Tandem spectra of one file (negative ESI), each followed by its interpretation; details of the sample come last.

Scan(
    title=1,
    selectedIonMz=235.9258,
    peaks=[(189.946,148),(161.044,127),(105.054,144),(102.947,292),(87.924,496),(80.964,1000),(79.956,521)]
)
Likely inorganic or metal-containing ion. Estimated probability 0.80. Retention time: 2.6 min. Energy setting: 60.

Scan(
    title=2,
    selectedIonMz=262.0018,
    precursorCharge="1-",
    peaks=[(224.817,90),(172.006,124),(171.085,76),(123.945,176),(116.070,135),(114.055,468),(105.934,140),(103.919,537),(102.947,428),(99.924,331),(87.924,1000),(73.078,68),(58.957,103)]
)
Likely inorganic or metal-containing ion. Estimated probability 0.80. Retention time: 2.3 min. Energy setting: 60.

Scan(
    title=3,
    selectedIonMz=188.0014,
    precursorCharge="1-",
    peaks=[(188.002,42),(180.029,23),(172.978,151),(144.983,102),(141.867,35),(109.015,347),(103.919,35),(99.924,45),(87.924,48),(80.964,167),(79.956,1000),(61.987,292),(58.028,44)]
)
Likely inorganic or metal-containing ion. Estimated probability 0.80. Retention time: 2.5 min. Energy setting: 60.

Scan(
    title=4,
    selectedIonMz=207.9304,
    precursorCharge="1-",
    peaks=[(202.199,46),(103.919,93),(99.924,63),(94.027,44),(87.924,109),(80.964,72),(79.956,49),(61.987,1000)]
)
Likely inorganic or metal-containing ion. Estimated probability 0.80. Retention time: 2.3 min. Energy setting: 60.

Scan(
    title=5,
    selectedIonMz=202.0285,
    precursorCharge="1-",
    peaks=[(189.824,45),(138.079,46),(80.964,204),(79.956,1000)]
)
Likely inorganic or metal-containing ion. Estimated probability 0.65. Retention time: 2.5 min. Energy setting: 60.

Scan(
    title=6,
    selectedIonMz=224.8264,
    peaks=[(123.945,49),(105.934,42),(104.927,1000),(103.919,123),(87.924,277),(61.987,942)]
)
Likely inorganic or metal-containing ion. Estimated probability 0.80. Retention time: 2.4 min. Energy setting: 60.

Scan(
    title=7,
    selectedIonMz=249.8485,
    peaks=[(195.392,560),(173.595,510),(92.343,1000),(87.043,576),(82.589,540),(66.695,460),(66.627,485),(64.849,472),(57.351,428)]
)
Likely inorganic or metal-containing ion. A better scan would help confirm this. Estimated probability 0.78. Retention time: 2.4 min. Energy setting: 60.

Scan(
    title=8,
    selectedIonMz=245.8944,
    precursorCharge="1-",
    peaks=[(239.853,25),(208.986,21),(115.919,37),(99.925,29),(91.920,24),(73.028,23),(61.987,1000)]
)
Likely inorganic or metal-containing ion. A better scan would help confirm this. Estimated probability 0.78. Retention time: 2.5 min. Energy setting: 60.

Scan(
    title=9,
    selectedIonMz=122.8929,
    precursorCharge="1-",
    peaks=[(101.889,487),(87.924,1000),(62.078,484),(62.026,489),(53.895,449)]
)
Likely inorganic or metal-containing ion. Estimated probability 0.65. Retention time: 2.0 min. Energy setting: 60.

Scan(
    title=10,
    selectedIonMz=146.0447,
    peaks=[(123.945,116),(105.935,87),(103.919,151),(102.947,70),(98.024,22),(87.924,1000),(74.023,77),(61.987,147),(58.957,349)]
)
Likely inorganic or metal-containing ion. Estimated probability 0.80. Retention time: 2.2 min. Energy setting: 60.

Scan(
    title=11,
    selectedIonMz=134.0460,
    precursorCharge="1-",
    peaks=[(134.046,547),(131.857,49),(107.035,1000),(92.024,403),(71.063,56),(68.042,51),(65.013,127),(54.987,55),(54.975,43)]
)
Tentative composition C4H8NO4-. A better scan would help confirm this. Estimated probability 0.88. Retention time: 2.5 min. Energy setting: 60.
Peak assignments: 107.035 C3H7O4- loss of HCN; 134.046 C4H8NO4- precursor

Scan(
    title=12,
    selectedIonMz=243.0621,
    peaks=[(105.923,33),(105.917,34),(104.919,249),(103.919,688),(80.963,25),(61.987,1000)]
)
Likely inorganic or metal-containing ion. Estimated probability 0.80. Retention time: 2.5 min. Energy setting: 60.

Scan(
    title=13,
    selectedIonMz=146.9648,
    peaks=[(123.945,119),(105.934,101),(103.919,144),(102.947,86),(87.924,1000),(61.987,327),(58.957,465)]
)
Likely inorganic or metal-containing ion. Estimated probability 0.80. The spectrum may be mixed. Retention time: 2.0 min. Energy setting: 60.

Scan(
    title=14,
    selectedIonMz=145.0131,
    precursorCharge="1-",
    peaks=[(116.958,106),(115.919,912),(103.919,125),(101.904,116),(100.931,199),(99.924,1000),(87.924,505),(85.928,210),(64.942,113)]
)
Likely inorganic or metal-containing ion. Estimated probability 0.80. Retention time: 2.5 min. Energy setting: 60.

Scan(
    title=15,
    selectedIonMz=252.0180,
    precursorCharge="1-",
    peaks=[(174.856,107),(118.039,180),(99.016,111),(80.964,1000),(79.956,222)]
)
Likely inorganic or metal-containing ion. Estimated probability 0.65. Retention time: 1.8 min. Energy setting: 60.

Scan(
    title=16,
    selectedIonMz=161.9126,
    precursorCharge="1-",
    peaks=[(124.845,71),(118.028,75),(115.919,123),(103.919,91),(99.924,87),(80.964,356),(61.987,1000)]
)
Likely inorganic or metal-containing ion. Estimated probability 0.80. Retention time: 2.5 min. Energy setting: 60.

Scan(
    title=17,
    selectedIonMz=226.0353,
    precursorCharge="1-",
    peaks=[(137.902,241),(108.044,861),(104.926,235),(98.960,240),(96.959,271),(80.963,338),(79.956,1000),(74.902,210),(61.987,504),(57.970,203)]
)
Likely inorganic or metal-containing ion. Estimated probability 0.80. Retention time: 2.9 min. Energy setting: 60.

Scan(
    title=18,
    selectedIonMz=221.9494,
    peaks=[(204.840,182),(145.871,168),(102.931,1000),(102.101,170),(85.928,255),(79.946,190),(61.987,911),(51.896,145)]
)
Likely inorganic or metal-containing ion. Estimated probability 0.80. Retention time: 2.6 min. Energy setting: 60.

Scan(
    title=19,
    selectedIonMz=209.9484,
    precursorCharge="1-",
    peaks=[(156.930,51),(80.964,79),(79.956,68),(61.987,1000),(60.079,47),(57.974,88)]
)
Likely inorganic or metal-containing ion. Estimated probability 0.80. Retention time: 1.9 min. Energy setting: 60.

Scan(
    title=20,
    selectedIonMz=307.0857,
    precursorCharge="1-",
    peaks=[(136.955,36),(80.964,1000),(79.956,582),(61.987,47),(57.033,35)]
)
Composition C12H19O7S-; not identified further. A better scan would help confirm this. Much of the strong signal is not assigned to this ion. Retention time: 3.0 min. Energy setting: 60.

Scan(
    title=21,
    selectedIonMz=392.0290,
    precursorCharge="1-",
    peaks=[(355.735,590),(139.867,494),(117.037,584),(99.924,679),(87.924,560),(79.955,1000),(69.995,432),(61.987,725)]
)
Likely inorganic or metal-containing ion. Estimated probability 0.65. Retention time: 2.8 min. Energy setting: 60.

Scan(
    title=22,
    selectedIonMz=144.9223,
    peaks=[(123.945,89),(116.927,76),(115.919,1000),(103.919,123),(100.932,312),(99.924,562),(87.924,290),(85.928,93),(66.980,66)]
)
Likely inorganic or metal-containing ion. Estimated probability 0.80. Retention time: 2.6 min. Energy setting: 60.

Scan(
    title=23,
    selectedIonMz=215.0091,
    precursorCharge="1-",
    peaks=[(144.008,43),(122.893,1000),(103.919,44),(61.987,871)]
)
Likely inorganic or metal-containing ion. Estimated probability 0.80. The spectrum may be mixed. Retention time: 2.4 min. Energy setting: 60.

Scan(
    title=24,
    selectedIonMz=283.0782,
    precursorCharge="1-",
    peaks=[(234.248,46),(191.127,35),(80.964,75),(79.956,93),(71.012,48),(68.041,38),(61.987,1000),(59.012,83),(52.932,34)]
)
Likely inorganic or metal-containing ion. Estimated probability 0.80. Retention time: 1.8 min. Energy setting: 60.

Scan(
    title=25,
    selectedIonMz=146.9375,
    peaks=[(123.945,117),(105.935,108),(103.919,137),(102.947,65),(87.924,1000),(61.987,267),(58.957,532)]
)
Likely inorganic or metal-containing ion. Estimated probability 0.80. Retention time: 2.5 min. Energy setting: 60.

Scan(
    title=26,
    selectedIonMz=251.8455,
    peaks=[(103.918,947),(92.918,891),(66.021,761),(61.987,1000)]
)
Likely inorganic or metal-containing ion. Estimated probability 0.65. Retention time: 2.4 min. Energy setting: 60.

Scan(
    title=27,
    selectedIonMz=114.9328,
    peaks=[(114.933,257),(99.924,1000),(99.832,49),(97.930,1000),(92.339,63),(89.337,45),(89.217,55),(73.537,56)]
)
Likely inorganic or metal-containing ion. A better scan would help confirm this. Estimated probability 0.78. Retention time: 2.7 min. Energy setting: 60.

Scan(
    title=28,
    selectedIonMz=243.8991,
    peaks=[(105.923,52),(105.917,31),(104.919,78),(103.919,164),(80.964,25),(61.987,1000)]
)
Likely inorganic or metal-containing ion. Estimated probability 0.80. Retention time: 2.5 min. Energy setting: 60.

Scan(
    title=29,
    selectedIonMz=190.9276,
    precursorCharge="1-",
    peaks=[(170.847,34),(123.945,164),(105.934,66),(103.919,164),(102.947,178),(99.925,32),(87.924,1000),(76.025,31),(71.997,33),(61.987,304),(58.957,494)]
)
Likely inorganic or metal-containing ion. Estimated probability 0.80. Retention time: 2.6 min. Energy setting: 60.

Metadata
Species: Rattus norvegicus
Acquired on: Thermo Q Exactive Orbitrap
Dose: 100 mg/kg body weight
Material: feces
Time: 2 weeks
Health: CCl4-induced liver fibrosis
Sample metadata: treatment: 40% CCl4 + corn oil(Two times each week); concentration: 100 mg/kg (body weight)
Data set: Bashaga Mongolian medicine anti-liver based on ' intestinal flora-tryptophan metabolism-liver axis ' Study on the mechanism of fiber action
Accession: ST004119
